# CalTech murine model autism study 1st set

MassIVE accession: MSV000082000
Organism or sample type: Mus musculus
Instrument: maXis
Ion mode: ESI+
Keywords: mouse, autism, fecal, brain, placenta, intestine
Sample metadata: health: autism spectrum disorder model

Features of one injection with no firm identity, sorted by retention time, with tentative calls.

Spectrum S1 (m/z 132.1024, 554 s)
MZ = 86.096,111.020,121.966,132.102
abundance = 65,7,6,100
label = C5H12N+ (CH2O2 lost),-,-,C6H14NO2+ (precursor)
Result: Tentatively Leucine, CC(C)CC(N)C(=O)O or a related isomer (C6H13NO2, [M+H]+). Class: Carboxylic acids and derivatives. (p = 0.64).
Candidates for C6H13NO2 [M+H]+, with the chance of each: Leucine, CC(C)CC(N)C(=O)O, p=64% | Isoleucine, CCC(C)C(N)C(=O)O, p=6% | none of these, p=30%

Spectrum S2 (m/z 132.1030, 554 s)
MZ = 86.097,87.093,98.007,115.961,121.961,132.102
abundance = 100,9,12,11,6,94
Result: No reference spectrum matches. No confident formula. Mass differences fit CH2O2 to 86.097. Small ions: 86.097 C5H12N+.

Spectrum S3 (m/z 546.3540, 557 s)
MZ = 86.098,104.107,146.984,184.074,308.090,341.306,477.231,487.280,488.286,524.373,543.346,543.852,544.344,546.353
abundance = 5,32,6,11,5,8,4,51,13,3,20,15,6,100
label = -,C5H14NO+,C4H4O4P+,C12H10NO+,-,C21H41O3+,-,C23H45NaO7P+ (C3H9N lost),-,-,-,-,-,C26H54NNaO7P+ (precursor)
Result: Probably LPC 18:0, C26H54NO7P, as [M+Na]+. (p = 0.85)

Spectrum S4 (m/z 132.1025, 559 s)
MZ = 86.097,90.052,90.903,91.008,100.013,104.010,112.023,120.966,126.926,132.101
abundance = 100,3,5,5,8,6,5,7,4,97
label = C5H12N+ (CH2O2 lost),-,-,-,-,-,-,-,-,C6H14NO2+ (precursor)
Result: Likely formula C6H13NO2 ([M+H]+, ion C6H14NO2+). Class: Carboxylic acids and derivatives. (p = 0.85).
Candidates for C6H13NO2 [M+H]+, with the chance of each: Isoleucine, CCC(C)C(N)C(=O)O, p=15% | Leucine, CC(C)CC(N)C(=O)O, p=4% | none of these, p=81%

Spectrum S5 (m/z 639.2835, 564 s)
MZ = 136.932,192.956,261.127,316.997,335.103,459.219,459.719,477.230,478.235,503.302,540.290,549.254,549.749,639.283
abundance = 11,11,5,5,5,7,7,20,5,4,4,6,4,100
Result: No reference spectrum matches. No confident formula. Mass differences fit C6H10O5 to 477.230, C6H12O6 to 459.219.

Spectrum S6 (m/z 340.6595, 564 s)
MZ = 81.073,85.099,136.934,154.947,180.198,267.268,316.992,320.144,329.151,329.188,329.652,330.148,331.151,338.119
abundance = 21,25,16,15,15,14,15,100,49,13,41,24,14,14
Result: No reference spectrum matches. No confident formula.

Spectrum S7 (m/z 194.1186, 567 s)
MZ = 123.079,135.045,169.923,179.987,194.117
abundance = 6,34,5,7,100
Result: Tentative composition C11H16NO2+. A better scan would help confirm this.

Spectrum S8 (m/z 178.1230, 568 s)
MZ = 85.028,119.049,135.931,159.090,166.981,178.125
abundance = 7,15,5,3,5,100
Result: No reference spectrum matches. No confident formula. Mass differences fit C3H9N to 119.049.

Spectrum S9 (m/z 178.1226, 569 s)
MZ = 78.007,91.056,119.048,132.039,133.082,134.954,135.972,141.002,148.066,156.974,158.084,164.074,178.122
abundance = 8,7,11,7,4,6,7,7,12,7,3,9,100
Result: The ion is C11H16NO+. A better scan would help confirm this.

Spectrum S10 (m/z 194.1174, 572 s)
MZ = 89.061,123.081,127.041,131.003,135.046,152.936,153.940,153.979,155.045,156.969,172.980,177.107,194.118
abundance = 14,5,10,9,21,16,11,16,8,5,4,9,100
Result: Tentative composition C11H16NO2+. A better scan would help confirm this.

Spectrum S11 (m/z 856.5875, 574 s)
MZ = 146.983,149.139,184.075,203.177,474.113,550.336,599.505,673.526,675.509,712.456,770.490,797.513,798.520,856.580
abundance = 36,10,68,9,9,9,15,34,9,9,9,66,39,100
label = C4H4O4P+,-,C12H10NO+,-,-,-,-,-,-,-,C45H71O8P+•,C47H74O8P+ (C3H9N lost),C47H75O8P+•,C50H83NO8P+ (precursor)
Result: A weak lead: PC 42:9, C50H82NO8P, [M+H]+. A better scan would help confirm this. (p = 0.64)

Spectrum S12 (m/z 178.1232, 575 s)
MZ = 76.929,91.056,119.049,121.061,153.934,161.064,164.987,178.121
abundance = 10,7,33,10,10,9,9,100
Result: Tentative composition C11H16NO+.

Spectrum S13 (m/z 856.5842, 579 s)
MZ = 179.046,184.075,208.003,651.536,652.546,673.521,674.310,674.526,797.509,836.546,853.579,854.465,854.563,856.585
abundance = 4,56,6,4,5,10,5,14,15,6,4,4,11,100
label = C6H12O4P+,C12H10NO+,-,-,-,-,-,-,C47H74O8P+ (C3H9N lost),-,-,-,-,C50H83NO8P+ (precursor)
Result: Tentative composition C50H83NO8P+. Class: Glycerophospholipids. (p = 0.74)

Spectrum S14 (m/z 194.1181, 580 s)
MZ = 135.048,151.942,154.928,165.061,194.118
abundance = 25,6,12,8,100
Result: Tentative composition C11H16NO2+.

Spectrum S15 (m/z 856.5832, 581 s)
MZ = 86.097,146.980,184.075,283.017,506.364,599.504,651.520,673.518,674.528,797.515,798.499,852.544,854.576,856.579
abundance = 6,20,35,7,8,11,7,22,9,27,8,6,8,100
label = C5H12N+,-,C12H10NO+,-,-,C39H67O4+,-,-,-,-,C44H74NNaO8P+ (C4H10 lost),-,-,-
Result: Tentative composition C48H84NNaO8P+. (p = 0.56)

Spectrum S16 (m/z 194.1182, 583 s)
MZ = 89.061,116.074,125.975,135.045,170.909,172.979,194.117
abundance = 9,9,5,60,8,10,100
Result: Tentative composition C11H16NO2+. A better scan would help confirm this.

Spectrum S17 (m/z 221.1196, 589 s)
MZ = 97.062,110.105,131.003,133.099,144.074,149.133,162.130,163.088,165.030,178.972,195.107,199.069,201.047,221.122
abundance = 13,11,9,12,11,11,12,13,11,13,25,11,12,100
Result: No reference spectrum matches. No confident formula.

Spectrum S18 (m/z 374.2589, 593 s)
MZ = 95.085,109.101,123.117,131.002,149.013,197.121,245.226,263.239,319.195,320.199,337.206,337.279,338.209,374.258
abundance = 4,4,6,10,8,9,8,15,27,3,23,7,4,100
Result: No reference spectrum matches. No confident formula. Small ions: 123.117 C9H15+, 109.101 C8H13+, 95.085 C7H11+.

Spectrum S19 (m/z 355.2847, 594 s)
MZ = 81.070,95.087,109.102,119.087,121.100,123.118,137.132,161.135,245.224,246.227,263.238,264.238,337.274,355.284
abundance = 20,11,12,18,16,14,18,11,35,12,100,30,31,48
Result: The ion is C21H39O4+. A better scan would help confirm this.

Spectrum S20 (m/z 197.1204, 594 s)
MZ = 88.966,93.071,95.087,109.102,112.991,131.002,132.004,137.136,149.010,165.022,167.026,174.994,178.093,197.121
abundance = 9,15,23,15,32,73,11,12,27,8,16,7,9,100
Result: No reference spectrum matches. No confident formula.

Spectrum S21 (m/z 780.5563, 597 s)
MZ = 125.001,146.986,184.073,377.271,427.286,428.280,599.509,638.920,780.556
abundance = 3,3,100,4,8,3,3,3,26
label = -,-,C5H15NO4P+,-,-,-,-,-,C44H79NO8P+ (precursor)
Result: Likely formula C44H78NO8P ([M+H]+, ion C44H79NO8P+). Class: Glycerophospholipids. (p = 0.97)

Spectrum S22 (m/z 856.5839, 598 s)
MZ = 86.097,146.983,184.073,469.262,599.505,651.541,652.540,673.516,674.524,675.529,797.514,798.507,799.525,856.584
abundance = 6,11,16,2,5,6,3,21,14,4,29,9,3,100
label = C5H12N+,C4H4O4P+,-,-,C39H67O4+,-,-,-,-,-,-,C44H74NNaO8P+ (C4H10 lost),C45H77NaO8P+ (C3H7N lost),C48H84NNaO8P+ (precursor)
Result: The ion is C48H84NNaO8P+. Class: Glycerophospholipids. (p = 0.97)

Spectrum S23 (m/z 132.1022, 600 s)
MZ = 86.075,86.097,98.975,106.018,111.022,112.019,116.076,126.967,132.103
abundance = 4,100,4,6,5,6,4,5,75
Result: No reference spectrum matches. Tentative formulas, best first: C6H14NO2+, score 0.62. If right, neutral C6H13NO2, [M+H]+. Mass differences fit CH2O2 to 86.097. Small ions: 86.097 C5H12N+.

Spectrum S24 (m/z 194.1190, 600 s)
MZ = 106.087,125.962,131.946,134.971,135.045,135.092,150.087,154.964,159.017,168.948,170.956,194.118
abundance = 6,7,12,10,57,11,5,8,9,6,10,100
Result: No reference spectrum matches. No confident formula. Mass differences fit C3H9N to 135.045.

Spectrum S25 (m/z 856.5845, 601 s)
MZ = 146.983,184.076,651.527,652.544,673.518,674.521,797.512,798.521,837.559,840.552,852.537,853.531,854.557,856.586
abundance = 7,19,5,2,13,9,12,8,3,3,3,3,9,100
label = C4H4O4P+,C12H10NO+,-,-,-,-,C47H74O8P+ (C3H9N lost),C47H75O8P+•,C50H80NO7P+•,C49H79NO8P+ (CH4 lost),-,-,-,C50H83NO8P+ (precursor)
Result: A weak lead: PC 42:9, C50H82NO8P, [M+H]+. (p = 0.66)

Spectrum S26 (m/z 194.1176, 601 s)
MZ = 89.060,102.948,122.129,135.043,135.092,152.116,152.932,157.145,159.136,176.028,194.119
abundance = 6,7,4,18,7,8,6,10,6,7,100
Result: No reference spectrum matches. No confident formula. Mass differences fit C3H9N to 135.043. Small ions: 89.060 C4H9O2+.

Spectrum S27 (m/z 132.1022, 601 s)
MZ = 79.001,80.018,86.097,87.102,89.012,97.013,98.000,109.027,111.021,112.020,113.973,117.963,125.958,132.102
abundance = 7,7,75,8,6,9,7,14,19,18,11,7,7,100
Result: Likely formula C6H13NO2 ([M+H]+, ion C6H14NO2+).

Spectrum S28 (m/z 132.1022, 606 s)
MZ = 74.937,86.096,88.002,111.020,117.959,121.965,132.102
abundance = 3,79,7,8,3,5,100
label = -,C5H12N+ (CH2O2 lost),-,-,-,-,C6H14NO2+ (precursor)
Result: Tentatively Leucine, CC(C)CC(N)C(=O)O or a related isomer (C6H13NO2, [M+H]+). Class: Carboxylic acids and derivatives. A better scan would help confirm this. (p = 0.67).
Candidates for C6H13NO2 [M+H]+, with the chance of each: Leucine, CC(C)CC(N)C(=O)O, p=67% | Isoleucine, CCC(C)C(N)C(=O)O, p=4% | none of these, p=29%

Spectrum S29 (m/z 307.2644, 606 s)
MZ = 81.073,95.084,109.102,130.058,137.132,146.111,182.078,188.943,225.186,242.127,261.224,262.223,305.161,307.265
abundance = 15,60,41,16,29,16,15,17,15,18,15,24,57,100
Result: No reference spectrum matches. No confident formula. Small ions: 137.132 C10H17+.
